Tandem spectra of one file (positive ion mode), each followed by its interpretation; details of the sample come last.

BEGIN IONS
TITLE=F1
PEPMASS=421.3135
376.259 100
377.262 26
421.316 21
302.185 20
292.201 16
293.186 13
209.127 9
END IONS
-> Neutral losses: C2H7N to 376.259. Formula candidates: C23H41N4O3+, score 0.20. Retention time: 22.2 min.

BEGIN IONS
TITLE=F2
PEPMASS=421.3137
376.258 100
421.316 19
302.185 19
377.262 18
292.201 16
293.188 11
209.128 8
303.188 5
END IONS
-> Neutral losses: C2H7N to 376.258. Formula candidates: C23H41N4O3+, score 0.29. Retention time: 21.5 min.

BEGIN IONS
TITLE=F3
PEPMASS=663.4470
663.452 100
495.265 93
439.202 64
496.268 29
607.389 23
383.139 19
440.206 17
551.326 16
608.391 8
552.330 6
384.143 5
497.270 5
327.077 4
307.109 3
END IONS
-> [M+H]+ of C42H63O4P, probably Tris(2,4-di-tert-butylphenyl)phosphate, CC(C)(C)c1ccc(OP(=O)(Oc2ccc(C(C)(C)C)cc2C(C)(C)C)Oc2ccc(C(C)(C)C)cc2C(C)(C)C)c(C(C)(C)C)c1. Class: Organic phosphoric acids and derivatives. (p = 0.84). Retention time: 22.4 min.
Possible structures for C42H63O4P [M+H]+ (probability): Tris(2,4-di-tert-butylphenyl)phosphate, CC(C)(C)c1ccc(OP(=O)(Oc2ccc(C(C)(C)C)cc2C(C)(C)C)Oc2ccc(C(C)(C)C)cc2C(C)(C)C)c(C(C)(C)C)c1 (84%); not listed (16%)
Peak formulas, by exact mass: 663.452: C42H64O4P+ precursor; 607.389: C38H56O4P+ (C4H8 lost); 551.326: C34H48O4P+; 495.265: C30H40O4P+; 439.202: C26H32O4P+; 383.139: C22H24O4P+; 327.077: C18H16O4P+

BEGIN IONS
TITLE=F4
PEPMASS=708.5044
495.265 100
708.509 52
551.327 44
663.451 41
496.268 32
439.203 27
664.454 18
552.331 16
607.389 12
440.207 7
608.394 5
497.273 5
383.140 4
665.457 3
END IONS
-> Tentative composition C37H73NO9P+. The selected precursor is its M+2 isotope peak. Retention time: 22.6 min.

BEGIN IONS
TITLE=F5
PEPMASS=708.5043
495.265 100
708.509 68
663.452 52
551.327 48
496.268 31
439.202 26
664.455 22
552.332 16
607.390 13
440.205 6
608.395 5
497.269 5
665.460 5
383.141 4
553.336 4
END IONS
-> Tentative composition C37H73NO9P+. The selected precursor is its M+2 isotope peak. Retention time: 22.4 min.

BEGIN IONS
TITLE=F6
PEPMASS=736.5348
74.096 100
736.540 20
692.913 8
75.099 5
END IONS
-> Tentative composition C51H71NNaO+. This scan alone may not settle the call. (p = 0.81). Retention time: 22.6 min.
Peak formulas, by exact mass: 736.540: C51H71NNaO+ precursor; 74.096: C4H12N+

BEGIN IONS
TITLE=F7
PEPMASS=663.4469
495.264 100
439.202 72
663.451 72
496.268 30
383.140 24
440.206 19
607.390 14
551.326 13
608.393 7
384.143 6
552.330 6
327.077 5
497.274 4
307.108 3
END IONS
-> [M+H]+ of C42H63O4P, probably Tris(2,4-di-tert-butylphenyl)phosphate, CC(C)(C)c1ccc(OP(=O)(Oc2ccc(C(C)(C)C)cc2C(C)(C)C)Oc2ccc(C(C)(C)C)cc2C(C)(C)C)c(C(C)(C)C)c1. Class: Organic phosphoric acids and derivatives. (p = 0.84). Retention time: 22.7 min.
Possible structures for C42H63O4P [M+H]+ (probability): Tris(2,4-di-tert-butylphenyl)phosphate, CC(C)(C)c1ccc(OP(=O)(Oc2ccc(C(C)(C)C)cc2C(C)(C)C)Oc2ccc(C(C)(C)C)cc2C(C)(C)C)c(C(C)(C)C)c1 (84%); not listed (16%)
Peak formulas, by exact mass: 663.451: C42H64O4P+ precursor; 607.390: C38H56O4P+ (C4H8 lost); 551.326: C34H48O4P+; 495.264: C30H40O4P+; 439.202: C26H32O4P+; 383.140: C22H24O4P+; 327.077: C18H16O4P+

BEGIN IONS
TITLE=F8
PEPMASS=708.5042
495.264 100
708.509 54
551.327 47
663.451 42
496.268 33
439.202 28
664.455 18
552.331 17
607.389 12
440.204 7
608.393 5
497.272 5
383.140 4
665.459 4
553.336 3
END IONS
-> Neutral losses: C2H7N to 663.451. Formula candidates: C37H76NO7P2+, score 0.43. Retention time: 22.6 min.

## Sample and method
Mass spectrometer: impact
This injection: treatment: untreated control; run type: medium control; extract: ethyl acetate; medium: LB; time: 48 h
Project: Burkholderia trimethoprim LB
Keywords: Burkholderia, Trimethoprim
